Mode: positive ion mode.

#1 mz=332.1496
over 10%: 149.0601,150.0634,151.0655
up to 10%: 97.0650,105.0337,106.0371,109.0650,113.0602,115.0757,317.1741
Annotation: Diethylene glycol dibenzoate, O=C(OCCOCCOC(=O)c1ccccc1)c1ccccc1; C18H18O5, [M+NH4]+. No standard was run. Much of the strong signal is not assigned to this ion. It comes off at 318 s.

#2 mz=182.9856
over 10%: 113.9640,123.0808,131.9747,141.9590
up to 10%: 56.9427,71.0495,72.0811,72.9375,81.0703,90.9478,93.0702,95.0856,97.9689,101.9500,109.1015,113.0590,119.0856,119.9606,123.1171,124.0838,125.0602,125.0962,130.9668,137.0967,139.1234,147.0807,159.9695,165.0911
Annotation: Reads as inorganic or metal-containing ion. Estimated probability 0.80. It comes off at 310 s.

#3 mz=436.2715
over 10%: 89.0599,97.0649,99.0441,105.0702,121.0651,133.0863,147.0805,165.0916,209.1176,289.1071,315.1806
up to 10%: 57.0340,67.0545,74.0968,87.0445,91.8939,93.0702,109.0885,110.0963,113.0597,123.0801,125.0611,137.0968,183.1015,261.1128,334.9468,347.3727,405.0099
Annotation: C24H38NO6+; most likely C24H34O6 as [M+NH4]+. No structure assigned. Estimated probability 0.85. It comes off at 307 s.
Annotated peaks: 57.0340 C3H5O+; 67.0545 C5H7+; 87.0445 C4H7O2+; 93.0702 C7H9+; 97.0649 C6H9O+; 99.0441 C5H7O2+; 105.0702 C8H9+; 113.0597 C6H9O2+; 121.0651 C8H9O+; 137.0968 C9H13O+; 147.0805 C10H11O+; 165.0916 C10H13O2+; 183.1015 C10H15O3+; 209.1176 C12H17O3+; 261.1128 C15H17O4+; 315.1806 C16H27O6+
Structure candidates for C24H34O6 [M+NH4]+, most likely first: CC(c1ccccc1)c1ccc(OCCOCCOCCOCCOCCO)cc1 (in silico) 10%; other 90%

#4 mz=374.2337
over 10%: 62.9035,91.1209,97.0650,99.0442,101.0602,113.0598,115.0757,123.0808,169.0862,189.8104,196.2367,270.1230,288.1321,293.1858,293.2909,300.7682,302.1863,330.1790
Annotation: Best ion formula, uncertain: C22H32NO4+. This ion alone may not settle the call. Estimated probability 0.85. It comes off at 298 s.
Annotated peaks: 97.0650 C6H9O+; 99.0442 C5H7O2+; 101.0602 C5H9O2+; 113.0598 C6H9O2+; 115.0757 C6H11O2+; 169.0862 C9H13O3+

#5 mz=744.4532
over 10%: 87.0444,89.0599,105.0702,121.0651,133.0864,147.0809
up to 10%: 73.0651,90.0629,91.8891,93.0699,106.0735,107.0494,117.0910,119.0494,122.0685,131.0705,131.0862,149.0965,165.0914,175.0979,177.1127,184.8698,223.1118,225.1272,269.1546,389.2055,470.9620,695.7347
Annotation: C38H66NO13+; most likely C38H62O13 as [M+NH4]+. No structure assigned. Estimated probability 0.87. It comes off at 308 s.
Annotated peaks: 87.0444 C4H7O2+; 89.0599 C4H9O2+; 105.0702 C8H9+; 119.0494 C8H7O+; 121.0651 C8H9O+; 131.0862 C10H11+; 133.0864 C6H13O3+; 147.0809 C10H11O+; 149.0965 C10H13O+; 165.0914 C10H13O2+; 177.1127 C8H17O4+; 269.1546 C18H21O2+

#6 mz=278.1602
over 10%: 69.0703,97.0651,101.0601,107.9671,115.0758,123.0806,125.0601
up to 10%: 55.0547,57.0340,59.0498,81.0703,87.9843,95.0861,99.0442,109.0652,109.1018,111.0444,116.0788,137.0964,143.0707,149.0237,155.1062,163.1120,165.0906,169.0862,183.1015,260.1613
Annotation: C12H24NO6+; most likely C12H20O6 as [M+NH4]+. No structure assigned. Estimated probability 0.90. It comes off at 297 s.
Annotated peaks: 55.0547 C4H7+; 57.0340 C3H5O+; 59.0498 C3H7O+; 69.0703 C5H9+; 81.0703 C6H9+; 95.0861 C7H11+; 97.0651 C6H9O+; 101.0601 C5H9O2+; 109.0652 C7H9O+; 109.1018 C8H13+; 111.0444 C6H7O2+; 115.0758 C6H11O2+; 125.0601 C7H9O2+; 143.0707 C7H11O3+; 149.0237 C8H5O3+; 163.1120 C11H15O+; 165.0906 C10H13O2+; 169.0862 C9H13O3+

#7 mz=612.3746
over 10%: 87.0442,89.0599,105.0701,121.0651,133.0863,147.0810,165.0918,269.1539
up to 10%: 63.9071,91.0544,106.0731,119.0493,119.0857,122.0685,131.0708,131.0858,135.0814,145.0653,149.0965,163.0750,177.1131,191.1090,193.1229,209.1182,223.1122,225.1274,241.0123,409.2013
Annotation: C32H54NO10+; most likely C32H50O10 as [M+NH4]+. No structure assigned. Estimated probability 0.90. It comes off at 307 s.
Annotated peaks: 87.0442 C4H7O2+; 89.0599 C4H9O2+; 105.0701 C8H9+; 119.0493 C8H7O+; 121.0651 C8H9O+; 131.0858 C10H11+; 133.0863 C6H13O3+; 147.0810 C10H11O+; 149.0965 C10H13O+; 165.0918 C10H13O2+; 177.1131 C8H17O4+; 269.1539 C18H21O2+
Structure candidates for C32H50O10 [M+NH4]+, most likely first: CC(c1ccccc1)c1ccc(OCCOCCOCCOCCOCCOCCOCCOCCOCCO)cc1 (in silico) 9%; OCCOCCOCCOCCOCCOCCOCCOCCOCCOc1ccccc1CCc1ccccc1 (in silico) 3%; other 88%

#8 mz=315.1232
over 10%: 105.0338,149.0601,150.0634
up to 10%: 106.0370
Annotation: Likely Diethylene glycol dibenzoate, O=C(OCCOCCOC(=O)c1ccccc1)c1ccccc1 (C18H18O5, [M+H]+). Estimated probability 0.84. It comes off at 317 s.
Annotated peaks: 105.0338 C7H5O+ benzoyl; 149.0601 C9H9O2+
Structure candidates for C18H18O5 [M+H]+, most likely first: Diethylene glycol dibenzoate, O=C(OCCOCCOC(=O)c1ccccc1)c1ccccc1 84%; other 16%

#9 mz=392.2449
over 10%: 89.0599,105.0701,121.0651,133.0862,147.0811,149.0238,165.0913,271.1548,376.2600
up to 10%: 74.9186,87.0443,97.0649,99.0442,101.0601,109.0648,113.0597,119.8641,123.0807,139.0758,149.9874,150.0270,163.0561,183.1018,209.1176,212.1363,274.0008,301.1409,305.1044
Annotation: Best ion formula, uncertain: C22H34NO5+. Estimated probability 0.64. It comes off at 306 s.
Annotated peaks: 87.0443 C4H7O2+; 97.0649 C6H9O+; 99.0442 C5H7O2+; 101.0601 C5H9O2+; 105.0701 C8H9+; 109.0648 C7H9O+; 121.0651 C8H9O+; 139.0758 C8H11O2+; 147.0811 C10H11O+; 149.0238 C8H5O3+; 165.0913 C10H13O2+; 183.1018 C10H15O3+; 209.1176 C12H17O3+; 271.1548 C14H23O5+

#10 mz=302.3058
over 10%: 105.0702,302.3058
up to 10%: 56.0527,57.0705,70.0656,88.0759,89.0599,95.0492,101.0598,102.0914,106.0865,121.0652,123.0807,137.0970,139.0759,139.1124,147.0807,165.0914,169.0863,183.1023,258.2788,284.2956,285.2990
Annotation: Composition C18H40NO2+; not identified further. It comes off at 303 s.

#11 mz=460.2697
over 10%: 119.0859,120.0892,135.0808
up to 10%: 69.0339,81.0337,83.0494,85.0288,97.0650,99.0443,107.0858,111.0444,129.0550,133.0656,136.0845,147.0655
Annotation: Low-mass fragments fit 135.0808 C9H11O+, 119.0859 C9H11+, 69.0339 C4H5O+. No confident formula. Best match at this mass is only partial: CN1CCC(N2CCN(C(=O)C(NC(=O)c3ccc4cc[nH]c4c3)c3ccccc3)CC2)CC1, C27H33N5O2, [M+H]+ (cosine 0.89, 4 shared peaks). It comes off at 305 s.

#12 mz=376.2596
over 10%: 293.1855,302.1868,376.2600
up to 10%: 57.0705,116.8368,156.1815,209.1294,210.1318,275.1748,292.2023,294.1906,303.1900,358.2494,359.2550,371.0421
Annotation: Likely CC(C)(C)C(=O)Nc1cc(NC(=O)C(C)(C)C)cc(NC(=O)C(C)(C)C)c1 (C21H33N3O3, [M+H]+). Estimated probability 0.76. It comes off at 293 s.
Annotated peaks: 57.0705 C4H9+; 209.1294 C11H17N2O2+; 292.2023 C16H26N3O2+; 302.1868 C17H24N3O2+; 358.2494 C21H32N3O2+; 376.2600 precursor
Structure candidates for C21H33N3O3 [M+H]+, most likely first: CC(C)(C)C(=O)Nc1cc(NC(=O)C(C)(C)C)cc(NC(=O)C(C)(C)C)c1 76%; other 24%

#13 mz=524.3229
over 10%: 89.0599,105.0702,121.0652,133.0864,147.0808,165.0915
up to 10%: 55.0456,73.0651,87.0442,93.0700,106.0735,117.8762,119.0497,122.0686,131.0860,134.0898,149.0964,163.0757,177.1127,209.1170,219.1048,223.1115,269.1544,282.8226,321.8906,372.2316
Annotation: Best ion formula, uncertain: C28H46NO8+. Estimated probability 0.57. It comes off at 307 s.
Annotated peaks: 87.0442 C4H7O2+; 93.0700 C7H9+; 105.0702 C8H9+; 121.0652 C8H9O+; 131.0860 C10H11+; 147.0808 C10H11O+; 149.0964 C10H13O+; 165.0915 C10H13O2+; 209.1170 C12H17O3+; 223.1115 C16H15O+; 269.1544 C18H21O2+

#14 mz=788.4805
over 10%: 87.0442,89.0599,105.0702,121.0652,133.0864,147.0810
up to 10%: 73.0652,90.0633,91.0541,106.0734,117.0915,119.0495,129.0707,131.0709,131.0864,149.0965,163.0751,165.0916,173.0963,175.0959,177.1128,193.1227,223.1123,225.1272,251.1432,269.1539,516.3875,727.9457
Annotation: C40H70NO14+; most likely C40H66O14 as [M+NH4]+. No structure assigned. Estimated probability 0.80. It comes off at 308 s.
Annotated peaks: 87.0442 C4H7O2+; 89.0599 C4H9O2+; 105.0702 C8H9+; 119.0495 C8H7O+; 121.0652 C8H9O+; 131.0709 C6H11O3+; 131.0864 C10H11+; 133.0864 C6H13O3+; 147.0810 C10H11O+; 149.0965 C10H13O+; 165.0916 C10H13O2+; 177.1128 C8H17O4+; 269.1539 C18H21O2+

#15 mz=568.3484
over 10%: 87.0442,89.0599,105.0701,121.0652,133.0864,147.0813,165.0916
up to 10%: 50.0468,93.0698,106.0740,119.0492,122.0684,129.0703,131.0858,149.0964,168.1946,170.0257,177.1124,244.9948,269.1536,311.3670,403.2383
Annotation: C30H50NO9+; most likely C30H46O9 as [M+NH4]+. No structure assigned. Estimated probability 0.87. It comes off at 308 s.
Annotated peaks: 87.0442 C4H7O2+; 89.0599 C4H9O2+; 93.0698 C7H9+; 105.0701 C8H9+; 119.0492 C8H7O+; 121.0652 C8H9O+; 129.0703 C10H9+; 131.0858 C10H11+; 133.0864 C6H13O3+; 147.0813 C10H11O+; 149.0964 C10H13O+; 165.0916 C10H13O2+; 177.1124 C8H17O4+; 269.1536 C18H21O2+
Structure candidates for C30H46O9 [M+NH4]+, most likely first: CC(c1ccccc1)c1ccc(OCCOCCOCCOCCOCCOCCOCCOCCO)cc1 (in silico) 10%; other 90%

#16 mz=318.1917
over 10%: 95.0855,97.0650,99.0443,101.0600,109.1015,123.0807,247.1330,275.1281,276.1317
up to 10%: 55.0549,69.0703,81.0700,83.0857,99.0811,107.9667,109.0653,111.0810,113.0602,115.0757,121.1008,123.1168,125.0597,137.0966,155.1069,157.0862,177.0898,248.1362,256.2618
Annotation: Composition C15H28NO6+; not identified further. This scan alone may not settle the call. Much of the strong signal is not assigned to this ion. It comes off at 310 s.

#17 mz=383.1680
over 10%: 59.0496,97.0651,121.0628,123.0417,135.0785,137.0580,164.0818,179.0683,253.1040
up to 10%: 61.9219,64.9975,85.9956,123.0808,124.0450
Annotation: C17H28NaO8+; most likely C17H28O8 as [M+Na]+. No structure assigned. This scan alone may not settle the call. Estimated probability 0.81. It comes off at 310 s.
Annotated peaks: 59.0496 C3H7O+; 97.0651 C6H9O+; 121.0628 C6H10NaO+; 123.0417 C5H8NaO2+; 135.0785 C7H12NaO+; 137.0580 C6H10NaO2+; 179.0683 C8H12NaO3+

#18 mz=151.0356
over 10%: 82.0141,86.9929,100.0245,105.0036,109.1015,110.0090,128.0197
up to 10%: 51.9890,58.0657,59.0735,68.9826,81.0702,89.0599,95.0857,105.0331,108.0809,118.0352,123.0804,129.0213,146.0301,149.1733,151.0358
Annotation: Probably not a sample metabolite as such: magnesium adduct ion, MgC5H7N2O2+. Estimated probability 0.79. It comes off at 312 s.

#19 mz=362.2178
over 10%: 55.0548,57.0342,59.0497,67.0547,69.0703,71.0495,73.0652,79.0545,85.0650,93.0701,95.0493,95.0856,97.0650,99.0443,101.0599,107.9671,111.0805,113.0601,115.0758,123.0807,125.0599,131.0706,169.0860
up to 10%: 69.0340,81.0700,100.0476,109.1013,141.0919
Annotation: Best ion formula, uncertain: C17H32NO7+. Estimated probability 0.67. It comes off at 291 s.
Annotated peaks: 55.0548 C4H7+; 57.0342 C3H5O+; 59.0497 C3H7O+; 67.0547 C5H7+; 69.0340 C4H5O+; 69.0703 C5H9+; 71.0495 C4H7O+; 73.0652 C4H9O+; 79.0545 C6H7+; 81.0700 C6H9+; 85.0650 C5H9O+; 93.0701 C7H9+; 95.0493 C6H7O+; 95.0856 C7H11+; 97.0650 C6H9O+; 99.0443 C5H7O2+; 101.0599 C5H9O2+; 109.1013 C8H13+; 111.0805 C7H11O+; 113.0601 C6H9O2+; 115.0758 C6H11O2+; 125.0599 C7H9O2+; 131.0706 C6H11O3+; 141.0919 C8H13O2+; 169.0860 C9H13O3+

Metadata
Source: Homo sapiens
Acquired on: Q Exactive
Run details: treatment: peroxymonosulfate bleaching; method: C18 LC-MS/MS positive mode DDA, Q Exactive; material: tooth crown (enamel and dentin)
Study: phase 3 300 human teeth samples
